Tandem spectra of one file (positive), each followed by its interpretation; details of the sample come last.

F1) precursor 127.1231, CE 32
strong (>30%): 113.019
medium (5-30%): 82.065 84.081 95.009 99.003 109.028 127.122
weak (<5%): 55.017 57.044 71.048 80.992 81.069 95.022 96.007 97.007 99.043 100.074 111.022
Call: Best ion formula, uncertain: C7H15N2+. The call may need more than this one scan. Some main peaks are unassigned, so the spectrum may be mixed. The spectrum may be mixed. It comes off at 5.2 min.

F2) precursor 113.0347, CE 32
strong (>30%): 113.035 [C4H5N2O2+ precursor]
medium (5-30%): 70.029 [C3H4NO+ (HNCO lost)] 96.008 [C4H2NO2+ (NH3 lost)]
weak (<5%): 67.054 68.050 69.045 [C3H5N2+ (CO2 lost)] 71.050 79.054 82.029 85.065 85.076 86.060 86.071 93.013 95.012 95.024 [C4H3N2O+ (H2O lost)] 95.049 99.003
Call: [M+H]+ of C4H4N2O2; best candidate, uncertain: Uracil, O=c1cc[nH]c(=O)[nH]1. The spectrum may be mixed. It comes off at 5.2 min.
Candidates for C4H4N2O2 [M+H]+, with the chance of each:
  66% Uracil, O=c1cc[nH]c(=O)[nH]1
  34% not listed

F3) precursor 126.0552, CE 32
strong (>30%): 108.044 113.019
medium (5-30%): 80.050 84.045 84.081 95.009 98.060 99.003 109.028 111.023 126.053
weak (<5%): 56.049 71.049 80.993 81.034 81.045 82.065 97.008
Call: Best ion formula, uncertain: C6H8NO2+. Some main peaks are unassigned, so the spectrum may be mixed. The spectrum may be mixed. It comes off at 5.2 min.

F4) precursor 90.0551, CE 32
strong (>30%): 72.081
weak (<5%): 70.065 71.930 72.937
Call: Best ion formula, uncertain: C3H8NO2+. Some main peaks are unassigned, so the spectrum may be mixed. The spectrum may be mixed. It comes off at 5.2 min.

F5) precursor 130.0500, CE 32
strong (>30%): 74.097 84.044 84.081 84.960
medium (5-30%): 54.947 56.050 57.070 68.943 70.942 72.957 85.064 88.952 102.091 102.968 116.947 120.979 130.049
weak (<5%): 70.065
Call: Likely glutamic acid, NC(CCC(=O)O)C(=O)O (C5H9NO4, [M+H-H2O]+). The spectrum may be mixed. It comes off at 5.2 min.

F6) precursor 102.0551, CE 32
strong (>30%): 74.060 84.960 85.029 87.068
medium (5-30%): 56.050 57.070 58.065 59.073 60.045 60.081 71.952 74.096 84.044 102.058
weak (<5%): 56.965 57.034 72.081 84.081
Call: Likely formula C4H7NO2 ([M+H]+, ion C4H8NO2+). The spectrum may be mixed. It comes off at 5.2 min.

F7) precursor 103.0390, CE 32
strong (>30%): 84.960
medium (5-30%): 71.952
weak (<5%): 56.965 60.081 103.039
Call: Likely formula C4H6O3 ([M+H]+, ion C4H7O3+). Some main peaks are unassigned, so the spectrum may be mixed. The spectrum may be mixed. It comes off at 5.2 min.

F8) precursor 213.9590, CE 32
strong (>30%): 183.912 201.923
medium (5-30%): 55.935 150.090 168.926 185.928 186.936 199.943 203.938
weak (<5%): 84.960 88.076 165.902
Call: Reads as inorganic or metal-containing ion. It comes off at 5.2 min.

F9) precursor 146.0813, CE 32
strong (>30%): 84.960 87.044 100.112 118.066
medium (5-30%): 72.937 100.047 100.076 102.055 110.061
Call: Best ion formula, uncertain: C6H12NO3+. The spectrum may be mixed. It comes off at 5.2 min.

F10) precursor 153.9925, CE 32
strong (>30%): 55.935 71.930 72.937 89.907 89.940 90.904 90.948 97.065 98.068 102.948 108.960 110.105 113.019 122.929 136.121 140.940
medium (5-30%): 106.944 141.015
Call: Reads as inorganic or metal-containing ion. The spectrum may be mixed. It comes off at 5.2 min.

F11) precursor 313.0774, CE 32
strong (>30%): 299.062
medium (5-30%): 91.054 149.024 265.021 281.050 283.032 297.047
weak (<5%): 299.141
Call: Losses from the precursor: CH4O to 281.050. Small ions: 91.054 C7H7+. It comes off at 5.2 min.

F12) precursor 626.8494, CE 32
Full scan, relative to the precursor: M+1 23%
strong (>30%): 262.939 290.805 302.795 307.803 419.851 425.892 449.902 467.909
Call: Reads as inorganic or metal-containing ion. This scan alone may not settle the call. It comes off at 5.2 min.

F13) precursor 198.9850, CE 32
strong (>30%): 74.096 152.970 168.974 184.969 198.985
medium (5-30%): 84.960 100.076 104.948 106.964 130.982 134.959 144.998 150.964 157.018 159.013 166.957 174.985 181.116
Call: Reads as inorganic or metal-containing ion. The spectrum may be mixed. It comes off at 5.2 min.

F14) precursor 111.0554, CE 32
strong (>30%): 111.056 [C5H7N2O+ precursor]
medium (5-30%): 55.055 [C4H7+ (CN2O lost)] 68.050 [C4H6N+ (HNCO lost)] 82.053 83.049 83.061 [C4H7N2+ (CO lost)] 97.007
weak (<5%): 56.050 [C3H6N+ (C2HNO lost)] 67.055 69.045 [C3H5N2+ (C2H2O lost)] 69.070 70.065 78.996 84.044 [C4H6NO+ (HCN lost)] 93.013 93.045 [C5H5N2+ (H2O lost)] 93.069 94.029 [C5H4NO+ (NH3 lost)]
Call: Likely formula C5H6N2O ([M+H]+, ion C5H7N2O+). The spectrum may be mixed. It comes off at 5.2 min.
Candidates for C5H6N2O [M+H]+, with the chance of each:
  25% Imidazole-4-acetaldehyde, O=CCc1c[nH]cn1
  75% not listed

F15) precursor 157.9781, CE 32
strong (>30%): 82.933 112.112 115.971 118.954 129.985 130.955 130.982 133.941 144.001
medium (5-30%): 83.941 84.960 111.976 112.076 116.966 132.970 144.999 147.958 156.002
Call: Reads as inorganic or metal-containing ion. The spectrum may be mixed. It comes off at 5.2 min.

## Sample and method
Species: Homo sapiens
MS platform: Thermo Q Exactive HF-X Orbitrap
Preparation in this study: Seminal plasma (50 µL) extracted with methanol containing tryptophan-d5, dried, reconstituted in water-methanol; reversed-phase UPLC HSS T3 C18, Q Exactive HF-X Orbitrap.
Study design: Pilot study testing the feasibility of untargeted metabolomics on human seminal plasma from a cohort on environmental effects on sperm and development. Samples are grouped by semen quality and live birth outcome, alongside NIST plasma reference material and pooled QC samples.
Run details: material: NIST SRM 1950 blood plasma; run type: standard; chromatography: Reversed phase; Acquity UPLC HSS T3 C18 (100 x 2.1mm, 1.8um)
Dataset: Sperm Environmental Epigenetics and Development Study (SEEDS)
